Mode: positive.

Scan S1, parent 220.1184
58.065[11]
59.049[3]
97.065[51] C6H9O+
101.060[34] C5H9O2+
106.050[6]
109.065[5] C7H9O+
111.044[7] C6H7O2+
115.076[73] C6H11O2+
121.101[7]
123.117[3]
125.060[20] C7H9O2+ (C2H9NO3 lost)
127.075[38] C7H11O2+ (C2H7NO3 lost)
133.065[4]
139.112[18]
143.070[42] C7H11O3+ (C2H7NO2 lost)
157.122[5]
161.060[7]
161.096[100]
167.107[15]
185.117[25]
202.070[5]
203.091[15] C9H15O5+ (NH3 lost)
Assignment: Likely formula C9H14O5 ([M+NH4]+, ion C9H18NO5+). (p = 0.95). RT = 3.4 min

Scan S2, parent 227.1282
57.034[10] C3H5O+
81.070[7] C6H9+
85.065[4] C5H9O+
93.070[9] C7H9+
95.049[4] C6H7O+
95.086[4] C7H11+
97.065[8] C6H9O+
99.081[51] C6H11O+
100.112[42]
107.086[9] C8H11+
109.065[42] C7H9O+
111.044[12] C6H7O2+
113.060[16] C6H9O2+
119.086[7] C9H11+
121.101[43] C9H13+
123.080[100] C8H11O+
127.075[24] C7H11O2+
135.080[21] C9H11O+ (C3H8O3 lost)
139.075[4] C8H11O2+ (C4H8O2 lost)
139.111[11] C9H15O+ (C3H4O3 lost)
145.101[13] C11H13+ (CH6O4 lost)
147.117[5] C11H15+ (CH4O4 lost)
149.096[34] C10H13O+ (C2H6O3 lost)
151.075[4] C9H11O2+ (C3H8O2 lost)
163.076[5] C10H11O2+ (C2H8O2 lost)
163.112[26] C11H15O+ (CH2O2 + H2O lost)
167.107[8] C10H15O2+ (C2H4O2 lost)
169.086[77] C9H13O3+ (C3H6O lost)
173.096[9] C12H13O+ (3 H2O lost)
181.086[7] C10H13O3+ (C2H6O lost)
181.122[7] C11H17O2+ (CH2O2 lost)
186.149[11]
191.106[34] C12H15O2+ (2 H2O lost)
209.117[18] C12H17O3+ (H2O lost)
209.165[11]
227.127[28] precursor
Assignment: Likely formula C12H18O4 ([M+H]+, ion C12H19O4+). (p = 0.83). RT = 3.4 min

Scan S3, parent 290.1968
74.096[36]
101.060[26] C5H9O2+
109.065[15] C7H9O+
111.044[16] C6H7O2+
115.076[4] C6H11O2+
121.101[10] C9H13+
123.080[7] C8H11O+
123.117[5] C9H15+
127.075[34] C7H11O2+
129.055[15] C6H9O3+
139.112[19] C9H15O+
157.122[6] C9H17O2+
167.107[22]
169.086[100]
181.122[4]
185.117[21] C10H17O3+
191.106[6] C12H15O2+ (C2H13NO3 lost)
209.117[8] C12H17O3+ (C2H11NO2 lost)
219.102[5]
227.128[29] C12H19O4+ (C2H9NO lost)
237.112[7]
255.123[14]
273.133[15]
Assignment: Tentative composition C14H28NO5+. (p = 0.55). RT = 3.4 min

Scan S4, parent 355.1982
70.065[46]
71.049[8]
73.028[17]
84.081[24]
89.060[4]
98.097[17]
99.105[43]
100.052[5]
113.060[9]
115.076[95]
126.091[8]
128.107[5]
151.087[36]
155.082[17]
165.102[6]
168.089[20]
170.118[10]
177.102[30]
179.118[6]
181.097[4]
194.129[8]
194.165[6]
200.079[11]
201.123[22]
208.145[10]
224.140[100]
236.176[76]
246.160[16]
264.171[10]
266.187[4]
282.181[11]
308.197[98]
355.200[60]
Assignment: Small ions: 170.118 C9H16NO2+, 165.102 C9H13N2O+, 155.082 C7H11N2O2+, 151.087 C8H11N2O+, 126.091 C7H12NO+, 115.076 C6H11O2+, 113.060 C6H9O2+, 98.097 C6H12N+, 84.081 C5H10N+, 73.028 C3H5O2+, 71.049 C4H7O+, 70.065 C4H8N+. Commonly read as 84.081 (lysine or pipecolate immonium), 70.065 (proline immonium), though other structures fit. Ranked ion formulas (unconfirmed): C16H27N4O5+ 0.33. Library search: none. RT = 3.4 min

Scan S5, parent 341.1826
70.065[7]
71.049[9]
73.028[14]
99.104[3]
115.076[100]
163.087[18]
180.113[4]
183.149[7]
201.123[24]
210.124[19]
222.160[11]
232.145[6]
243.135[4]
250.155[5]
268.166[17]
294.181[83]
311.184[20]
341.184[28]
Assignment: Small ions: 115.076 C6H11O2+, 73.028 C3H5O2+, 71.049 C4H7O+, 70.065 C4H8N+. Ranked ion formulas (unconfirmed): C15H25N4O5+ 0.40. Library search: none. RT = 3.4 min

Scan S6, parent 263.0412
168.074[4]
199.042[9] C9H11O3S+ (CH4OS lost)
203.107[3]
231.015[83] C9H11O3S2+ (CH4O lost)
232.994[13] C8H9O4S2+ (C2H6 lost)
248.017[100] C9H12O4S2+•
263.041[96] precursor
Assignment: Likely formula C10H14O4S2 ([M+H]+, ion C10H15O4S2+). (p = 0.74). RT = 3.5 min

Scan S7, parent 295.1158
81.070[3] C6H9+
83.049[3] C5H7O+
85.065[3] C5H9O+
93.070[3] C7H9+
95.049[3] C6H7O+
95.086[4] C7H11+
97.065[4] C6H9O+
99.044[4] C5H7O2+
99.081[2] C6H11O+
107.086[4] C8H11+
109.065[5] C7H9O+
109.101[4] C8H13+
111.044[4] C6H7O2+
113.060[3] C6H9O2+
119.085[3] C9H11+
121.101[4] C9H13+
123.081[5] C8H11O+
125.060[3] C7H9O2+
125.096[4] C8H13O+
133.101[4] C10H13+
135.080[3] C9H11O+
135.116[3] C10H15+
149.097[3] C10H13O+
151.075[2] C9H11O2+
161.096[2] C11H13O+
162.041[19]
167.107[3] C10H15O2+
173.133[2]
189.090[2]
191.107[3] C12H15O2+
207.099[10] C10H16NaO3+ (C3H4O3 lost)
217.123[3]
237.111[3] C11H18NaO4+ (C2H2O2 lost)
249.110[2] C12H18NaO4+ (CH2O2 lost)
277.146[4]
295.116[100] precursor
Assignment: Tentative composition C13H20NaO6+. A better scan would help confirm this. (p = 0.82). RT = 3.5 min

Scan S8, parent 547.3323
87.044[9] C4H7O2+
89.060[100] C4H9O2+ (*CCOCCO)
133.086[55] C6H13O3+ (*CCOCCOCCO)
177.112[13] C8H17O4+ (*CCOCCOCCOCCO)
Assignment: Likely dodecaethylene glycol, OCCOCCOCCOCCOCCOCCOCCOCCOCCOCCOCCOCCO (C24H50O13, [M+H]+). Likely class: Organooxygen compounds. (p = 0.84). RT = 3.6 min.
Possible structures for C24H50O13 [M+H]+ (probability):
  0.84 dodecaethylene glycol, OCCOCCOCCOCCOCCOCCOCCOCCOCCOCCOCCOCCO
  0.16 none of these

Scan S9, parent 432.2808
74.096[11]
87.044[9] C4H7O2+
89.060[100] C4H9O2+ (*CCOCCO)
127.075[5] C7H11O2+
130.159[13]
131.070[4] C6H11O3+
133.086[64] C6H13O3+ (*CCOCCOCCO)
177.112[20] C8H17O4+ (*CCOCCOCCOCCO)
221.139[4] C10H21O5+ (*CCOCCOCCOCCOCCO)
415.253[26] C18H39O10+ (NH3 lost)
Assignment: Likely Nonaethylene glycol, OCCOCCOCCOCCOCCOCCOCCOCCOCCO (C18H38O10, [M+NH4]+). Likely class: Organooxygen compounds. (p = 0.86). RT = 3.6 min.
Possible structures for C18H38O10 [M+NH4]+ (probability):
  0.86 Nonaethylene glycol, OCCOCCOCCOCCOCCOCCOCCOCCOCCO
  0.14 none of these

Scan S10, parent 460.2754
73.028[76] C3H5O2+
74.097[4]
87.044[9] C4H7O2+
89.060[100] C4H9O2+
99.081[12] C6H11O+
103.039[3]
130.159[27]
131.070[3]
133.086[70] C6H13O3+
177.112[20] C8H17O4+
205.107[6] C9H17O5+
221.138[4] C10H21O5+
327.202[5] C14H31O8+
415.253[14] C18H39O10+ (CH3NO lost)
443.240[5]
443.285[13]
Assignment: Tentative composition C19H42NO11+. (p = 0.68). RT = 3.7 min

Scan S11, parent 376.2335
74.096[100]
93.070[11] C7H9+
95.049[8] C6H7O+
95.086[12] C7H11+
97.065[29] C6H9O+
99.044[14] C5H7O2+
101.060[11] C5H9O2+
103.039[10] C4H7O3+
109.065[22] C7H9O+
109.101[8] C8H13+
111.044[9] C6H7O2+
111.081[10] C7H11O+
113.060[10] C6H9O2+
115.076[16] C6H11O2+
121.101[14] C9H13+
123.080[28] C8H11O+
125.060[16] C7H9O2+
127.076[10] C7H11O2+
137.096[12] C9H13O+
139.075[20] C8H11O2+
141.091[11] C8H13O2+
151.075[8] C9H11O2+
153.091[11] C9H13O2+
155.070[14] C8H11O3+
165.091[8] C10H13O2+
169.086[65] C9H13O3+
179.106[8] C11H15O2+
183.102[37] C10H15O3+
197.081[11] C10H13O4+
201.076[18] C9H13O5+
215.092[9] C10H15O5+
305.138[8]
323.149[18]
341.159[18]
359.171[13]
376.234[67] precursor
Assignment: Tentative composition C18H34NO7+. (p = 0.76). RT = 3.7 min

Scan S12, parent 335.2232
73.028[11] C3H5O2+
80.055[16]
87.044[7] C4H7O2+
89.060[100]
102.068[16]
124.081[9]
133.086[61]
146.094[4]
155.099[9]
164.104[3]
177.112[27]
199.125[8]
221.138[10]
318.196[15]
Assignment: Likely formula C20H30O4 ([M+H]+, ion C20H31O4+). (p = 0.77). RT = 3.7 min.
Possible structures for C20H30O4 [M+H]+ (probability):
  0.28 Prostaglandin J2, CCCCCC(O)C=CC1C(=O)C=CC1CC=CCCCC(=O)O
  0.72 none of these

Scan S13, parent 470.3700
100.112[9] C6H14N+
130.159[5] C8H20N+
209.165[13] C12H21N2O+
210.149[14] C12H20NO2+
226.192[5] C12H24N3O+
336.227[5]
435.332[21] C24H43N4O3+ (H2O + NH3 lost)
453.343[100] C24H45N4O4+ (NH3 lost)
Assignment: [M+NH4]+ of C24H44N4O4; best candidate, uncertain: O=C1CCCCC(=O)NCCCCCCNC(=O)CCCCC(=O)NCCCCCCN1. Likely class: Lactams. (p = 0.68). RT = 3.7 min.
Possible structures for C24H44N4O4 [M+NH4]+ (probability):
  0.68 O=C1CCCCC(=O)NCCCCCCNC(=O)CCCCC(=O)NCCCCCCN1
  0.32 none of these

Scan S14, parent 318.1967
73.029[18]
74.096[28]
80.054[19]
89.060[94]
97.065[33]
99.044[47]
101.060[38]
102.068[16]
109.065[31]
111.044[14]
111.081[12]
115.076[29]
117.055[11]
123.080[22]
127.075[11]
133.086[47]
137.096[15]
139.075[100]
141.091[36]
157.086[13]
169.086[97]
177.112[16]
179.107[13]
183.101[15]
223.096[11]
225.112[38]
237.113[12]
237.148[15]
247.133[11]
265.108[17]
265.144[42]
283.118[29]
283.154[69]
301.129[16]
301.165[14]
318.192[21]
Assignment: Small ions: 117.055 C5H9O3+, 115.076 C6H11O2+, 111.081 C7H11O+, 111.044 C6H7O2+, 109.065 C7H9O+, 101.060 C5H9O2+, 99.044 C5H7O2+, 97.065 C6H9O+, 89.060 C4H9O2+, 74.096 C4H12N+, 73.029 C3H5O2+. Commonly read as 89.060 (polyethylene glycol unit), though other structures fit. No confident formula. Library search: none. RT = 3.7 min

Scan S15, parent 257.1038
95.016[1]
97.065[1] C6H9O+
109.065[1] C7H9O+
111.081[1]
113.060[1]
123.081[1]
125.060[1]
139.075[1]
168.102[1]
179.106[1]
186.102[25] C11H12N3+ (C2HNO2 lost)
214.097[17] C12H12N3O+ (HNCO lost)
215.979[1]
221.117[1]
239.117[2]
257.104[100] precursor
Assignment: Tentatively Lumiflavin, Cc1cc2nc3c(O)nc(=O)nc-3n(C)c2cc1C or a related isomer (C13H12N4O2, [M+H]+). (p = 0.52). RT = 3.7 min.
Possible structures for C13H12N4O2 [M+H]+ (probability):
  0.42 Lumiflavin, Cc1cc2nc3c(O)nc(=O)nc-3n(C)c2cc1C
  0.58 none of these

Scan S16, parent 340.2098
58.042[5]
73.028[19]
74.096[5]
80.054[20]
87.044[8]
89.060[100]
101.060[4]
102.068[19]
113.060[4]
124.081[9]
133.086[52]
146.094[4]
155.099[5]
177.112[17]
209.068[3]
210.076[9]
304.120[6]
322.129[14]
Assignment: Small ions: 133.086 C6H13O3+, 89.060 C4H9O2+, 87.044 C4H7O2+, 73.028 C3H5O2+. Commonly read as 133.086 (polyethylene glycol unit), 89.060 (polyethylene glycol unit), though other structures fit. No confident formula. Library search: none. RT = 3.8 min

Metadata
Organism listed for the study: Cyanobacteria
Instrument: Q Exactive
Preparation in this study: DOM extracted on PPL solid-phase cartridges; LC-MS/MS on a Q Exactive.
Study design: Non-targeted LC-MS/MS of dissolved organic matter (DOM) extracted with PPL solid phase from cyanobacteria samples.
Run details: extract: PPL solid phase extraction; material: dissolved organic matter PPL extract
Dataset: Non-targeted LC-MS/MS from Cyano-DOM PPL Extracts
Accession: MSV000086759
